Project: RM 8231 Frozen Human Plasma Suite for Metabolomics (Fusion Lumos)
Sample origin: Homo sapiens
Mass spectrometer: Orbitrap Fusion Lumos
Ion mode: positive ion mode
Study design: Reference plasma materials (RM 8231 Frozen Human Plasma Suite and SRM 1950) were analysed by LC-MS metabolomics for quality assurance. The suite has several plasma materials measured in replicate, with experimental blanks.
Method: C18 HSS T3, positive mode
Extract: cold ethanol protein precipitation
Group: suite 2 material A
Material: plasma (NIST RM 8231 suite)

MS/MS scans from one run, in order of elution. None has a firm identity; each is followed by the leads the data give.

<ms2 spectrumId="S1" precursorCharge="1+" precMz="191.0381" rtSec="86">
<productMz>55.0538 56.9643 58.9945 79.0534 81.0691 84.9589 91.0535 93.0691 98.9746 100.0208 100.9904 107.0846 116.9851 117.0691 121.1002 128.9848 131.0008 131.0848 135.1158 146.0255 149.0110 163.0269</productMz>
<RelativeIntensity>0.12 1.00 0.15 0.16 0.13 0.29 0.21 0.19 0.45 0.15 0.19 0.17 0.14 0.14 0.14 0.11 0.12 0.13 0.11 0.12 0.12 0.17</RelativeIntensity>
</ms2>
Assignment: Reads as calcium adduct ion (CaC6H14NOCl+).

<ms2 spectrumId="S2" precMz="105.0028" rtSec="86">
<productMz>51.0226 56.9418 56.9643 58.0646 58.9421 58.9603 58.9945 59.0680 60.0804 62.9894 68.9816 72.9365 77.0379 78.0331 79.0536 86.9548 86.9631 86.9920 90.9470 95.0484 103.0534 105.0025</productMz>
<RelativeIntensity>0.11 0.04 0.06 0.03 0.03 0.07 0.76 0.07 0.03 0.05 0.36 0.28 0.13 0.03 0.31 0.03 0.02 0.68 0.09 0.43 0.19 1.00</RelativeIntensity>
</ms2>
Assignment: Losses from the precursor: H2O to 86.9920, 2 H2O to 68.9816.

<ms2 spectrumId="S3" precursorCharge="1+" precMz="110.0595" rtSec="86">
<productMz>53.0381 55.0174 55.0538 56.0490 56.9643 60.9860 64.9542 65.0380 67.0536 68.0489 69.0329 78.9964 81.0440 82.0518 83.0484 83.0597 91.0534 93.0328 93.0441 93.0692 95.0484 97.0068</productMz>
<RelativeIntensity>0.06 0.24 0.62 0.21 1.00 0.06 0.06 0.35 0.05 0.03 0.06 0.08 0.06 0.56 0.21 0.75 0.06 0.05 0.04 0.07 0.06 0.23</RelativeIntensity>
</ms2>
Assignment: Composition C6H8NO+; not identified further. A better scan would help confirm this. Some main peaks are unassigned, so the spectrum may be mixed.

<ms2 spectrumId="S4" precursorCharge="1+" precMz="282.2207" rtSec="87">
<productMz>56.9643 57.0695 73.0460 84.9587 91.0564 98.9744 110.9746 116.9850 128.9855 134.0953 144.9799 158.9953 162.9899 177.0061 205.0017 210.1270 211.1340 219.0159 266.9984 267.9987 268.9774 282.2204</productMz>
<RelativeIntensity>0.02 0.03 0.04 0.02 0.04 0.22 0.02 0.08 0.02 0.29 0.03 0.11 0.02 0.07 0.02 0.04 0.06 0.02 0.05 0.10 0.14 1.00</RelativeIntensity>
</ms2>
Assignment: Composition C20H28N+; not identified further.

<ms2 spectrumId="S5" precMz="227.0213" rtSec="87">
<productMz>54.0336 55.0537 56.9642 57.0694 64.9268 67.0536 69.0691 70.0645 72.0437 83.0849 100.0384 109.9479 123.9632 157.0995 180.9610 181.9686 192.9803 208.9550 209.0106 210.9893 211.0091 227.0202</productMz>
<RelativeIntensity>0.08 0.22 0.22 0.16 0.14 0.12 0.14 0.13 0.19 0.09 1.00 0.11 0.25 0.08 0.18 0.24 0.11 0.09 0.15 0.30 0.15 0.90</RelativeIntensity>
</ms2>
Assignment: Losses from the precursor: H2O to 209.0106. Small ions: 100.0384 C4H6NO2+, 72.0437 C3H6NO+, 69.0691 C5H9+, 67.0536 C5H7+, 57.0694 C4H9+, 55.0537 C4H7+, 54.0336 C3H4N+.

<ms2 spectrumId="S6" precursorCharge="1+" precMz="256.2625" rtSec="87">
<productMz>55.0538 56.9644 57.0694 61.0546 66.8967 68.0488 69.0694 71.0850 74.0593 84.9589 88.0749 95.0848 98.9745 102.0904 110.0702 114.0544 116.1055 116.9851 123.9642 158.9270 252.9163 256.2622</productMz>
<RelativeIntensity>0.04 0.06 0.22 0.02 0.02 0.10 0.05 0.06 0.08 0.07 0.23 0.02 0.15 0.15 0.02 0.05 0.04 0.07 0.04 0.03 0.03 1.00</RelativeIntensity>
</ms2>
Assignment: Likely Palmitamide, CCCCCCCCCCCCCCCC(N)=O or a close isomer (C16H33NO, [M+H]+). Likely class: Fatty Acyls.
Annotated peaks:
256.2622: precursor
116.1055: C6H14NO+
102.0904: C5H12NO+
95.0848: C7H11+
88.0749: C4H10NO+
74.0593: C3H8NO+
71.0850: C5H11+
69.0694: C5H9+
68.0488: C4H6N+
57.0694: C4H9+
55.0538: C4H7+
Chance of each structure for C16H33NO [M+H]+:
Palmitamide, CCCCCCCCCCCCCCCC(N)=O: 0.43
other: 0.57

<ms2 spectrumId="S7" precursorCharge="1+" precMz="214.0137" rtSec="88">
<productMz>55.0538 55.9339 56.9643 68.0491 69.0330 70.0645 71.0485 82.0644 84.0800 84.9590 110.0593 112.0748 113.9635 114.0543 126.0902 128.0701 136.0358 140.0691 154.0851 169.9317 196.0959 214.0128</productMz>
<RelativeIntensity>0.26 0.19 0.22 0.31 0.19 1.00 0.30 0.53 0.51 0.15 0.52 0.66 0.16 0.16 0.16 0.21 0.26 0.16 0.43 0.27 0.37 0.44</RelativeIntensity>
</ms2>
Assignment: Best ion formula, uncertain: C6H9NNaO4S+. Another ion of the same compound would help confirm this.
Annotated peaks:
214.0128: precursor
136.0358: C5H7NNaO2+ (loss of CH2O2S)
114.0543: C5H8NO2+ (loss of CHNaO2S)
113.9635: C3NO2S+
110.0593: C6H8NO+
82.0644: C5H8N+
71.0485: C4H7O+
70.0645: C4H8N+
69.0330: C4H5O+
68.0491: C4H6N+
55.0538: C4H7+

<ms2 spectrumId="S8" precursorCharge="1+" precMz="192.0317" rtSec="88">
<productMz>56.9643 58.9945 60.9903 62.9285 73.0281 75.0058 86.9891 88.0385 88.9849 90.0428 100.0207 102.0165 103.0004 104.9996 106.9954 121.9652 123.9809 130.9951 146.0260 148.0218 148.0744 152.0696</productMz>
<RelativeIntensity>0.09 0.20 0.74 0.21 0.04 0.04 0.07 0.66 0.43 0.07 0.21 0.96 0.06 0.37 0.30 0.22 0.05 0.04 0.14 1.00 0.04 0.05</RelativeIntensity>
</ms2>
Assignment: Composition C6H10NO4S+; not identified further. A better scan would help confirm this. Some main peaks are unassigned, so the spectrum may be mixed.

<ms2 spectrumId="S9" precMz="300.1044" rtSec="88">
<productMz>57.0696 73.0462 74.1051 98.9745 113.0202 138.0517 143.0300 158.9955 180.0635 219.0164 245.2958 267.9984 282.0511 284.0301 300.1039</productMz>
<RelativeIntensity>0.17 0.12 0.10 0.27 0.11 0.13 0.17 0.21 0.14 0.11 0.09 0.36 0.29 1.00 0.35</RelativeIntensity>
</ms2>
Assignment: Composition C11H19NNaO7+; not identified further. Another ion of the same compound would help confirm this.

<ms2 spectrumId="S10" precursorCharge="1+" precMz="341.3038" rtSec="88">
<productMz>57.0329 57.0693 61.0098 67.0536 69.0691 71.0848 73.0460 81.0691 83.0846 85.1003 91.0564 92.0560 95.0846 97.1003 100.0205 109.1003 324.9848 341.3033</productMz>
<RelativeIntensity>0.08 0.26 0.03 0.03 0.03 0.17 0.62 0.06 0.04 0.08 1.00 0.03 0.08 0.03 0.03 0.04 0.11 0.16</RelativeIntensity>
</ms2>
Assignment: Composition C21H41O3+; not identified further. A better scan would help confirm this. Some main peaks are unassigned, so the spectrum may be mixed.

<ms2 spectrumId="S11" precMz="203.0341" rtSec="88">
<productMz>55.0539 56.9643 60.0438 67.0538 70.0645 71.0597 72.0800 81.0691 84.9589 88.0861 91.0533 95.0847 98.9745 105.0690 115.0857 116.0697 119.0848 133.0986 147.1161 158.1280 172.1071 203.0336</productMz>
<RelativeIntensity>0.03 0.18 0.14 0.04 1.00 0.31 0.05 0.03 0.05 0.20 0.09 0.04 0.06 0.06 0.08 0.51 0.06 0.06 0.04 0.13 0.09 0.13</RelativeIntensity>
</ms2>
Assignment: Small ions: 71.0597 C3H7N2+, 70.0645 C4H8N+, 60.0438 C2H6NO+. Possible markers: 70.0645 (proline immonium).

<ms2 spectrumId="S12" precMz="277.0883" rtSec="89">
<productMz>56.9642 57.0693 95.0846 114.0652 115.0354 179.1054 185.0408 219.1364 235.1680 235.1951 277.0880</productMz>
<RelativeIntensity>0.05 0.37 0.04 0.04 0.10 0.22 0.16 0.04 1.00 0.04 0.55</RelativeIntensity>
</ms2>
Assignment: Ion C9H18NaO8+, likely [M+Na]+ of C9H18O8; structure open.

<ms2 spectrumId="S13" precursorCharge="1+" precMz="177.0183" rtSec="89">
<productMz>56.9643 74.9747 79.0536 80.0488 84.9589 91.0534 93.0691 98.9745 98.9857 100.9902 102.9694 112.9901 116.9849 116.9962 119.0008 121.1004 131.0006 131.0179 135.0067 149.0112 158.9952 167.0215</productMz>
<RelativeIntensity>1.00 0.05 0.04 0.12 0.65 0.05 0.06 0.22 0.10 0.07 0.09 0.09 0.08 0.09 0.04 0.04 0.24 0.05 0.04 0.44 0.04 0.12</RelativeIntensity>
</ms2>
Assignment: Reads as calcium adduct ion (CaC4H8N3ONa+).

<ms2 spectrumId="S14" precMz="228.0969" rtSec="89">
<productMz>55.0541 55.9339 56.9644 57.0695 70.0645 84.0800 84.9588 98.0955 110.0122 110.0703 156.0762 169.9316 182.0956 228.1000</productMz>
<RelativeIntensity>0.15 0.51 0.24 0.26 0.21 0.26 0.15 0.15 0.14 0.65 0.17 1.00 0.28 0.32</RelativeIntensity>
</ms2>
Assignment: Best ion formula, uncertain: C9H14N3O4+. Another ion of the same compound would help confirm this.

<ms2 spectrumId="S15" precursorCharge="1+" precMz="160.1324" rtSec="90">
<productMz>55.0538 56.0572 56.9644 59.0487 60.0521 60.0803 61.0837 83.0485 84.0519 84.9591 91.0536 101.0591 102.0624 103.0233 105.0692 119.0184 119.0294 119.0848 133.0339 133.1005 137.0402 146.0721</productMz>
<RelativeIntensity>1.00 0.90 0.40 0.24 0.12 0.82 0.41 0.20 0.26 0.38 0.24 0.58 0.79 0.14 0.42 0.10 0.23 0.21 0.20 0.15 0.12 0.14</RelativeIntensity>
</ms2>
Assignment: Composition C8H18NO2+; not identified further. Some main peaks are unassigned, so the spectrum may be mixed.

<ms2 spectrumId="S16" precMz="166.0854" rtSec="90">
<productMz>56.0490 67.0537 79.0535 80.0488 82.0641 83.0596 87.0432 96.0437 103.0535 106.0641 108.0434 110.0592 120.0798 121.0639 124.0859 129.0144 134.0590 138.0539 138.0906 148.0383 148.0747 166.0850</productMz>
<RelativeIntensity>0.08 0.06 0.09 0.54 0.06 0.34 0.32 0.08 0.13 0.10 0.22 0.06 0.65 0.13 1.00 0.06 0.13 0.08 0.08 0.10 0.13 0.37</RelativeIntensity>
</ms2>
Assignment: Composition C9H12NO2+; not identified further.
Annotated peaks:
166.0850: precursor
148.0747: C9H10NO+ (loss of H2O)
138.0906: C8H12NO+ (loss of CO)
138.0539: C7H8NO2+ (loss of C2H4)
134.0590: C8H8NO+ (loss of CH4O)
121.0639: C8H9O+ (loss of CH3NO)
120.0798: C8H10N+ (loss of CH2O2)
110.0592: C6H8NO+ (loss of C3H4O)
108.0434: C6H6NO+ (loss of C3H6O)
106.0641: C7H8N+ (loss of C2H4O2)
103.0535: C8H7+ (loss of CH5NO2)
96.0437: C5H6NO+ (loss of C4H6O)
87.0432: C4H7O2+ (loss of C5H5N)
82.0641: C5H8N+ (loss of C4H4O2)
80.0488: C5H6N+ (loss of C4H6O2)
79.0535: C6H7+ (loss of C3H5NO2)
67.0537: C5H7+ (loss of C4H5NO2)
56.0490: C3H6N+

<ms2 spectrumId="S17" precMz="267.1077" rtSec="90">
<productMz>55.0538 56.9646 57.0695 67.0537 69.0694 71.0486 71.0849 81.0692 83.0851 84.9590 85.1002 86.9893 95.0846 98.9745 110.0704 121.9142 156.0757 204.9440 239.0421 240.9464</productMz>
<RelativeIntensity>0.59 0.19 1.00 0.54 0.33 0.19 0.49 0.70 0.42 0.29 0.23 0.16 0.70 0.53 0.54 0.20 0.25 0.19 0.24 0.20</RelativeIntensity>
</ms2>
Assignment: Ion C11H15N4O4+, likely [M+H]+ of C11H14N4O4; structure open. Likely class: Carboxylic acids and derivatives.
Annotated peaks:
156.0757: C6H10N3O2+
110.0704: C5H8N3+
95.0846: C7H11+
83.0851: C6H11+
81.0692: C6H9+
71.0849: C5H11+
71.0486: C4H7O+
69.0694: C5H9+
67.0537: C5H7+
57.0695: C4H9+
55.0538: C4H7+
Chance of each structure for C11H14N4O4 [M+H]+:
O=C1CCC(C(=O)NC(Cc2cnc[nH]2)C(=O)O)N1: 0.10
other: 0.90

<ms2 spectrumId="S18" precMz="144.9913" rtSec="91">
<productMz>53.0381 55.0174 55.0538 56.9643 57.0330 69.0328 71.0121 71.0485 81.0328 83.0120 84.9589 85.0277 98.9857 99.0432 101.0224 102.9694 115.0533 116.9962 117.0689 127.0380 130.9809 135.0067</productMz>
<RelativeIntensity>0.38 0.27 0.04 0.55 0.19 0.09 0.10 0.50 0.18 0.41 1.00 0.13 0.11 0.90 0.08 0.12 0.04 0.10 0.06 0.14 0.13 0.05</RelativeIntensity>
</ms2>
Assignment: Losses from the precursor: CO to 116.9962, CH2O2 to 98.9857. Small ions: 83.0120 C4H3O2+, 71.0121 C3H3O2+.

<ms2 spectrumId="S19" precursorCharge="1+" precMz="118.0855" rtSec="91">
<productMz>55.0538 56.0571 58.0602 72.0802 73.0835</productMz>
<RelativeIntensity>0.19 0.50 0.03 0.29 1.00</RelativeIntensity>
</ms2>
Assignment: Composition C5H12NO2+; not identified further. Some main peaks are unassigned, so the spectrum may be mixed.

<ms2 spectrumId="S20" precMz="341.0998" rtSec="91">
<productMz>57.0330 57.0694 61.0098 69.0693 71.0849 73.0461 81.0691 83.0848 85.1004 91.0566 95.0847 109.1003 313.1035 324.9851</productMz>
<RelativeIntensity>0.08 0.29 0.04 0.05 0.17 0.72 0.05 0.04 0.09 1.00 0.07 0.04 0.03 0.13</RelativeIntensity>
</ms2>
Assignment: Small ions: 95.0847 C7H11+, 85.1004 C6H13+, 71.0849 C5H11+, 57.0694 C4H9+, 57.0330 C3H5O+.

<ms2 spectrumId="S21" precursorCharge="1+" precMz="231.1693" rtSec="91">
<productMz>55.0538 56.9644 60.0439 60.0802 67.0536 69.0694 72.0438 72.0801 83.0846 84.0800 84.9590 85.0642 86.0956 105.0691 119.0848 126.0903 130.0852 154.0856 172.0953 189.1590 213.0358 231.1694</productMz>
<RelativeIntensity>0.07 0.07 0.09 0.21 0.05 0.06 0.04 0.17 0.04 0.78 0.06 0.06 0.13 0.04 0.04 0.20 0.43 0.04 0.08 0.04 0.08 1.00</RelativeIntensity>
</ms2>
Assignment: [M]+ of C11H23N2O3, probably (5-acetamido-5-carboxypentyl)-trimethylazanium, CC(=O)NC(CCCC[N+](C)(C)C)C(=O)O.
Annotated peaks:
231.1694: precursor
189.1590: C9H21N2O2+ (loss of C2H2O)
172.0953: C8H14NO3+ (*CCCCC(NC(C)=O)C(=O)O)
154.0856: C8H12NO2+ (loss of C3H11NO)
130.0852: C6H12NO2+
126.0903: C7H12NO+
119.0848: C9H11+
105.0691: C8H9+
86.0956: C5H12N+
85.0642: C5H9O+
84.0800: C5H10N+
83.0846: C6H11+
72.0801: C4H10N+
72.0438: C3H6NO+
69.0694: C5H9+
67.0536: C5H7+
60.0802: C3H10N+ protonated trimethylamine
60.0439: C2H6NO+
55.0538: C4H7+
Chance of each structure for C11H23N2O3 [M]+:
(5-acetamido-5-carboxypentyl)-trimethylazanium, CC(=O)NC(CCCC[N+](C)(C)C)C(=O)O: 0.73
other: 0.27

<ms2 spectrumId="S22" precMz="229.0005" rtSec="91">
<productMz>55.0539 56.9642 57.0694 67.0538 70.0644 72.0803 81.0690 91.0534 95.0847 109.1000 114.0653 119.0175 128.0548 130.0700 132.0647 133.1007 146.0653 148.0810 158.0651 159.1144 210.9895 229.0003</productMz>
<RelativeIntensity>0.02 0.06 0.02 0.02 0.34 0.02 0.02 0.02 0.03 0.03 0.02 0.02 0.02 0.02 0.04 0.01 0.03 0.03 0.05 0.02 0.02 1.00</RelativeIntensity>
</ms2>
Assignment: No annotation.
